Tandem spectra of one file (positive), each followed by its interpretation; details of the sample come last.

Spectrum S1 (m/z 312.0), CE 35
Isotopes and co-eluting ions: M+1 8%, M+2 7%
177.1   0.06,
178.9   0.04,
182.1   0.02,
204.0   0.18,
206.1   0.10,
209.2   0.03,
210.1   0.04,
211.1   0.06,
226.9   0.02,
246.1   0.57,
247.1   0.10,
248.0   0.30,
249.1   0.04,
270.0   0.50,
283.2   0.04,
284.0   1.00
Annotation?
Likely inorganic or metal-containing ion. A better scan would help confirm this. Estimated probability 0.78. tR 56.3 min.

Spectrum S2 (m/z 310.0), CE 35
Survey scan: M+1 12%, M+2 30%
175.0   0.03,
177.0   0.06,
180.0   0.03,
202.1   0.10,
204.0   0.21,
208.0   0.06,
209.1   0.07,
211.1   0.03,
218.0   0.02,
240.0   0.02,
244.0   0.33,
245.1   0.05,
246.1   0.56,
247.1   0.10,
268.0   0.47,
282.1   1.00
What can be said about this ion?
Likely inorganic or metal-containing ion. A better scan would help confirm this. Estimated probability 0.78. tR 56.3 min.

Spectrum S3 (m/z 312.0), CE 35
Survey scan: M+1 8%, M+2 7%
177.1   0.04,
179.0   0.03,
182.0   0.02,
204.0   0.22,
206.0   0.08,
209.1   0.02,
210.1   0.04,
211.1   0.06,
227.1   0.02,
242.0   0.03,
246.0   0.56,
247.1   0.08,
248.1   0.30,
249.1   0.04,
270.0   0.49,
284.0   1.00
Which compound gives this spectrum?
Likely inorganic or metal-containing ion. A better scan would help confirm this. Estimated probability 0.78. tR 56.3 min.

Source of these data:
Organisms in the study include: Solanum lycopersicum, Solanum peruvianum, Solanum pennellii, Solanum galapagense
Instrument: LTQ-FT (Thermo Fisher Scientific)
Run details: tissue: fruit; cultivar: LA1777; organism: Solanum habrochaites
Data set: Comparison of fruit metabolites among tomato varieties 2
